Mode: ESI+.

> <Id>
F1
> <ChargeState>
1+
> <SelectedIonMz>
130.0867
55.0184;76(C3H3O+) 56.0500;251(C3H6N+) 70.0655;95(C4H8N+) 71.0495;999(C4H7O+) 71.9297;58
72.9374;121 74.0968;57(C4H12N+) 77.9990;89 84.0446;320(C4H6NO+) 84.0810;151(C5H10N+)
86.0966;154(C5H12N+) 87.0042;685 88.0233;95 88.9527;272 89.9401;78
90.9034;85 97.0076;135 98.0602;706(C5H8NO+) 99.0636;49 102.0220;96
103.0544;76 107.0009;64 107.9506;115 113.0600;50(C6H9O2+) 113.9639;365
120.0240;46 125.9615;74 130.0867;326(C6H12NO2+ (precursor))
Assignment: C6H12NO2+; most likely C6H11NO2 as [M+H]+. No structure assigned. Estimated probability 0.75. Retention 0.6 min.

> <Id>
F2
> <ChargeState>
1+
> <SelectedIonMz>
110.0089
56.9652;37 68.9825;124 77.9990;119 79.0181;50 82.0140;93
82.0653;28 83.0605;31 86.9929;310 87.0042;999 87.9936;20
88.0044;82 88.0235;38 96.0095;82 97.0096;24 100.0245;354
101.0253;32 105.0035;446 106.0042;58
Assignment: Probably not a sample metabolite as such: magnesium adduct ion, MgC3H4NO2+. Estimated probability 0.94. Retention 0.6 min.

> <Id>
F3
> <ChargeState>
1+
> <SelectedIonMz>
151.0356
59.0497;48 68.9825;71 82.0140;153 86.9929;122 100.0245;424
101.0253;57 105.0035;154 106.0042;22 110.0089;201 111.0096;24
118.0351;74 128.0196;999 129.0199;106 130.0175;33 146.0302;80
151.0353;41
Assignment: Probably not a sample metabolite as such: magnesium adduct ion, MgC5H7N2O2+. Estimated probability 0.79. Retention 0.6 min.

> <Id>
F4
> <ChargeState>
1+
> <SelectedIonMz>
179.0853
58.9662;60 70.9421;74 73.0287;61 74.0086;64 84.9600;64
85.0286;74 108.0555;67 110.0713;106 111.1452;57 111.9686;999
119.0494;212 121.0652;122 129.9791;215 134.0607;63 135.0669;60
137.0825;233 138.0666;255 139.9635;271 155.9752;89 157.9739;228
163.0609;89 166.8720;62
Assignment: Low-mass fragments fit 73.0287 C3H5O2+. No confident formula. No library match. Retention 0.6 min.

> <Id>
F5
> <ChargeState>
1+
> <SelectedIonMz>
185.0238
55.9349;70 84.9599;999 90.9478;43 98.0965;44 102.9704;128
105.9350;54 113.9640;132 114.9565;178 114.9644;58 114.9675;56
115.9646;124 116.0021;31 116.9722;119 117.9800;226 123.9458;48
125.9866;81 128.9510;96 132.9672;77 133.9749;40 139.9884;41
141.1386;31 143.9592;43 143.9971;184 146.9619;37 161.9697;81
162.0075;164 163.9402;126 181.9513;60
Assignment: Likely inorganic or metal-containing ion. Estimated probability 0.80. Retention 0.6 min.

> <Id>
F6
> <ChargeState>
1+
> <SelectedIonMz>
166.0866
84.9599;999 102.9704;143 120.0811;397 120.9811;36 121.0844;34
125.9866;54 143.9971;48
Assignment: The ion is C9H12NO2+. This scan alone may not settle the call. Much of the strong signal is not assigned to this ion. Retention 0.7 min.

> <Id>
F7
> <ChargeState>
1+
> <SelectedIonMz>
185.1289
55.9349;45 84.9598;383 90.9477;30 98.0602;42(C5H8NO+) 100.0758;58(C5H10NO+)
102.9704;63 105.9349;46 113.9638;27 114.9565;76 115.9642;36
116.9722;61 117.9799;85 119.9755;34 120.9810;24 123.9456;32
125.1076;288(C7H13N2+) 125.9866;48 126.0916;999(C7H12NO+) 127.0949;65 128.9512;45
132.9672;31 143.1182;113(C7H15N2O+) 143.9970;75 146.9617;31 162.0076;60
163.9403;81 181.9509;24 185.1288;207(C9H17N2O2+ (precursor))
Assignment: Tentatively N-[3-(2-oxopyrrolidin-1-yl)propyl]acetamide, CC(=O)NCCCN1CCCC1=O (C9H16N2O2, [M+H]+). Estimated probability 0.51. Retention 0.7 min.
Chance of each structure for C9H16N2O2 [M+H]+: N-[3-(2-oxopyrrolidin-1-yl)propyl]acetamide, CC(=O)NCCCN1CCCC1=O (0.51) | something else (0.49)

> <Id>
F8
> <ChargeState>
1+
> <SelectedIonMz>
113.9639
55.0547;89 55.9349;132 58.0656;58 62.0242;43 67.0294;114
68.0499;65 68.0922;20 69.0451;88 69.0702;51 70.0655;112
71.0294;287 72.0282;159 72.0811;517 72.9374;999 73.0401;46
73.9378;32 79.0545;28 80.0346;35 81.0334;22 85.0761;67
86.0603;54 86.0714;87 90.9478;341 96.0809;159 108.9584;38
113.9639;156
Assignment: Probably not a sample metabolite as such: iron adduct ion, FeC2H4NO+. This scan alone may not settle the call. Estimated probability 0.95. Retention 0.7 min.

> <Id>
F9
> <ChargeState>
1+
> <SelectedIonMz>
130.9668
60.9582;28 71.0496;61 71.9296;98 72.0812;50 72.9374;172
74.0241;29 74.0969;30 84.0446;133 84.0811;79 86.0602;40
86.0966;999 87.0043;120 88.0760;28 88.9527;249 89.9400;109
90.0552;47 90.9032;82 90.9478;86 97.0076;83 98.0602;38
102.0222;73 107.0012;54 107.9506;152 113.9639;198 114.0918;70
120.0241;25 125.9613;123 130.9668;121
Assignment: Probably not a sample metabolite as such: iron adduct ion, FeC2H5NO2+. Estimated probability 0.97. Retention 0.7 min.

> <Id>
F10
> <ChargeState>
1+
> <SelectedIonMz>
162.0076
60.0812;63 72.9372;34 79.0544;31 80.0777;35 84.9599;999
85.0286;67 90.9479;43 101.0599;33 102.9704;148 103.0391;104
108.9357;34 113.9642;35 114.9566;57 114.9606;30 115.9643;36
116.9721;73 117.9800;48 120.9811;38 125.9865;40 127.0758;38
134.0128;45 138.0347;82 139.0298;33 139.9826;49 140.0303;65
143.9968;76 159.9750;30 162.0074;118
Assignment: Likely inorganic or metal-containing ion. Estimated probability 0.80. Retention 0.8 min.

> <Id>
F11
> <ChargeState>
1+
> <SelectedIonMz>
102.1279
56.9653;32 57.0704;53(C4H9+) 58.0656;47(C3H8N+) 60.0449;19 60.0561;6
72.0811;18(C4H10N+) 74.0603;8 74.0967;124(C4H12N+) 75.1000;7 79.0182;15
84.0810;15 84.9599;54 85.0285;7 85.0649;6 88.0232;5
97.0077;6 102.1279;999(C6H16N+ (precursor))
Assignment: C6H16N+; most likely C6H15N as [M+H]+. No structure assigned. Class: Organonitrogen compounds. Estimated probability 0.84. Retention 0.8 min.
Chance of each structure for C6H15N [M+H]+: Triethylamine, CCN(CC)CC (0.61) | something else (0.39)

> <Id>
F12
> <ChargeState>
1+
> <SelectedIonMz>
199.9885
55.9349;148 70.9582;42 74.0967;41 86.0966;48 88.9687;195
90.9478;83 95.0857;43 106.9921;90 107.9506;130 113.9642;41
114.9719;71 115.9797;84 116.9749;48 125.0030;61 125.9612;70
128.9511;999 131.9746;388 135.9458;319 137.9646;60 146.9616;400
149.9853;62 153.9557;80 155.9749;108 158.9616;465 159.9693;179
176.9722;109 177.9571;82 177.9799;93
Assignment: Likely inorganic or metal-containing ion. Estimated probability 0.80. Retention 0.8 min.

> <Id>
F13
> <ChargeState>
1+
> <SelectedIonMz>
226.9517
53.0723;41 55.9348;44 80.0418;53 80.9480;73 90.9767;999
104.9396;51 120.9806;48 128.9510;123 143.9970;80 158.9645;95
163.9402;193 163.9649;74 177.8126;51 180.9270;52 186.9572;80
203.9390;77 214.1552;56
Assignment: Likely inorganic or metal-containing ion. Estimated probability 0.80. Retention 0.9 min.

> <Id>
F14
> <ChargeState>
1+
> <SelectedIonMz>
195.1135
58.0656;54(C3H8N+) 70.0655;395(C4H8N+) 73.0288;21(C3H5O2+) 83.9300;24 85.9456;14
89.0597;17 98.0602;122(C5H8NO+) 101.9407;17 110.0251;15 110.1471;16
113.9407;22 113.9639;20 119.9511;19 121.0286;99(C7H5O2+) 125.9644;28
126.9722;37 128.9511;15 131.9514;42 131.9747;17 133.0652;16(C9H9O+)
135.0444;199(C8H7O2+) 136.0478;32 140.9518;29 146.0915;14 149.9619;43
172.9778;43 195.1134;999(C10H15N2O2+ (precursor))
Assignment: Tentatively O=C1C2CCCN2C(=O)C2CCCN12 or a related isomer (C10H14N2O2, [M+H]+). Estimated probability 0.59. Retention 0.9 min.
Chance of each structure for C10H14N2O2 [M+H]+: O=C1C2CCCN2C(=O)C2CCCN12 (0.59) | C=CCC1NC(=O)C2CCCN2C1=O (0.03) | something else (0.38)

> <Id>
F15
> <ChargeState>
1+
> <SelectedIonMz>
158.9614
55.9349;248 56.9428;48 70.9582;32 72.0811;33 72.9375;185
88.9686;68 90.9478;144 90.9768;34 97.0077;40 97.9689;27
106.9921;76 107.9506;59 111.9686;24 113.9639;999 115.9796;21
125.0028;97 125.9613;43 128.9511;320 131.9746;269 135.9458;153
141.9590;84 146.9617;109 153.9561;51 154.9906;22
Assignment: Likely inorganic or metal-containing ion. Estimated probability 0.80. Retention 0.9 min.

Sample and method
Species: Homo sapiens
Acquired on: Q Exactive
Study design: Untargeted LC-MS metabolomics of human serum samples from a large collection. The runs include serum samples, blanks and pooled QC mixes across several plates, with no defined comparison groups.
Sample metadata: material: serum
Dataset: U19 T1000 Serum Untargeted Metabolomics
MassIVE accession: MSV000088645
